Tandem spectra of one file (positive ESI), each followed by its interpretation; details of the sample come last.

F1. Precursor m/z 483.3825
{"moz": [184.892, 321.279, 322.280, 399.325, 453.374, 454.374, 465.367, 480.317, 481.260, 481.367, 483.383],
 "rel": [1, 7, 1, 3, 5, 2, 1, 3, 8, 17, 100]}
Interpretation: Tentative composition C30H52NaO3+. This scan alone may not settle the call. Eluted at 8.1 min.

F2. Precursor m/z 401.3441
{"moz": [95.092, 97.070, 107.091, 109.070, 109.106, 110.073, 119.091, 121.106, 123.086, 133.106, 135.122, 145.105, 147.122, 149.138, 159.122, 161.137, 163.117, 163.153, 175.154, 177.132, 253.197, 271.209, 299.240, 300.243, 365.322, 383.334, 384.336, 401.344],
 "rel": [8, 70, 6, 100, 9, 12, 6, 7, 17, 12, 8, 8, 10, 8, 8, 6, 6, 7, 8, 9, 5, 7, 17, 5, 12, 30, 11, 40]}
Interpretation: Likely formula C27H44O2 ([M+H]+, ion C27H45O2+). Much of the strong signal is not assigned to this ion. Eluted at 8.1 min.

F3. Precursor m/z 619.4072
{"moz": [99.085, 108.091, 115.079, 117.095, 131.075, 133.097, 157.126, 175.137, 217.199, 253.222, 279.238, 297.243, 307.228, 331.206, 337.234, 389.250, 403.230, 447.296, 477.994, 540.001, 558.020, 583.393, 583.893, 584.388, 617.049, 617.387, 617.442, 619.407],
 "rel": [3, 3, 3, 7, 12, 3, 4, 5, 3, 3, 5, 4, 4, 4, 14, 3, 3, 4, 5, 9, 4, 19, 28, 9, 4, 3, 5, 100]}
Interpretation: Tentative composition C39H55O6+. This spectrum alone may not be enough to confirm it. Eluted at 8.2 min.

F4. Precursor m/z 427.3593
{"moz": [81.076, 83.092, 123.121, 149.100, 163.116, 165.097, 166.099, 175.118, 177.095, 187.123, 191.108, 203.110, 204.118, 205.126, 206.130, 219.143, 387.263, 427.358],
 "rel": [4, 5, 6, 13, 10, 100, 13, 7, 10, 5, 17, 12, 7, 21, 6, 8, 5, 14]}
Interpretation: Tentative composition C29H47O2+. This scan alone may not settle the call. Much of the strong signal is not assigned to this ion. Eluted at 8.2 min.

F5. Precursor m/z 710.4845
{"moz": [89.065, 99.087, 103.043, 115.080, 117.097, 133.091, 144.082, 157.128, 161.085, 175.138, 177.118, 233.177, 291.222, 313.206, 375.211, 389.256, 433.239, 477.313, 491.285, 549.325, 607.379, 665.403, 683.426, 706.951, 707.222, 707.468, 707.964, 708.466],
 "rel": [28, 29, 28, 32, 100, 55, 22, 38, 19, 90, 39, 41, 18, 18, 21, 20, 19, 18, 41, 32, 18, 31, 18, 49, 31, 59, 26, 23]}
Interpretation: Fragments with one fitting formula: 144.082 C10H10N+. Formula: undetermined. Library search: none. Eluted at 8.6 min.

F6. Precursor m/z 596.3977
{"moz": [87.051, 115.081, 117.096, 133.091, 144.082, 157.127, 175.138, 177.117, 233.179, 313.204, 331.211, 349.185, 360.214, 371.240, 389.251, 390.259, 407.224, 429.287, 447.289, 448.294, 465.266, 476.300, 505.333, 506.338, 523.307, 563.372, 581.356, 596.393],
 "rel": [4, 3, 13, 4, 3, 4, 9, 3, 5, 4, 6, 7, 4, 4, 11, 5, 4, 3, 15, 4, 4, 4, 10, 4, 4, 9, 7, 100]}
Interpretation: Precursor loses C3H9NO2 to 505.333. Fragments with one fitting formula: 144.082 C10H10N+. Formula: undetermined. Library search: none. Eluted at 8.9 min.

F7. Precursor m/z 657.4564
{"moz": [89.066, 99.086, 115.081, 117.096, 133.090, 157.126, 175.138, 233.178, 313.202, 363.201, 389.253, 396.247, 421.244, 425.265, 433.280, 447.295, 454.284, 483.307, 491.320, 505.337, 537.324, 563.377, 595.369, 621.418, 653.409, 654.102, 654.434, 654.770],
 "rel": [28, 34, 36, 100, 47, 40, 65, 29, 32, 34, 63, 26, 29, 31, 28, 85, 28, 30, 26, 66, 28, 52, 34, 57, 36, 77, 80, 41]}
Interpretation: Tentative composition C34H66NaO10+. This spectrum alone may not be enough to confirm it. Much of the strong signal is not assigned to this ion. Eluted at 9.5 min.

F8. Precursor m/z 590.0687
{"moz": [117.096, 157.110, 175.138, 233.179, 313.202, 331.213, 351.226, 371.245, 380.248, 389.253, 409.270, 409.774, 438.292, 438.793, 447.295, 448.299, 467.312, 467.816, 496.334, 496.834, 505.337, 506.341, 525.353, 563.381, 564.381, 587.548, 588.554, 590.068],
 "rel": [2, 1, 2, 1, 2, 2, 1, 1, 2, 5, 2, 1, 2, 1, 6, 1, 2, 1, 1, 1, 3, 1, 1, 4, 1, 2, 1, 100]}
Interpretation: Likely inorganic or metal-containing ion. This scan alone may not settle the call. Eluted at 9.9 min.

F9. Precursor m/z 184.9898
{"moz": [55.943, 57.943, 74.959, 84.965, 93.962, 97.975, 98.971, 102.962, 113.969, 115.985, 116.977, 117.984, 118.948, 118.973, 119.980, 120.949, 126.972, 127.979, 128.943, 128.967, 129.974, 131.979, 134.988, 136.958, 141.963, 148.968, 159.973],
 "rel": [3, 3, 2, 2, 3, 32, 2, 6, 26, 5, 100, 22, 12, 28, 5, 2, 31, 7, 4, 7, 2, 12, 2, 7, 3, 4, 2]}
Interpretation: Likely inorganic or metal-containing ion. Eluted at 12.4 min.

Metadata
Organism: Mus musculus
Instrument: impact
Time: day 14 post-infection
Treatment: uninfected control
Method: LC-MS C18 positive ESI, maXis Impact
Extract: 50% methanol
Latitude and longitude as deposited: 32.84 N, 117.26 W
Material: feces
Health: healthy
Infection phase: post
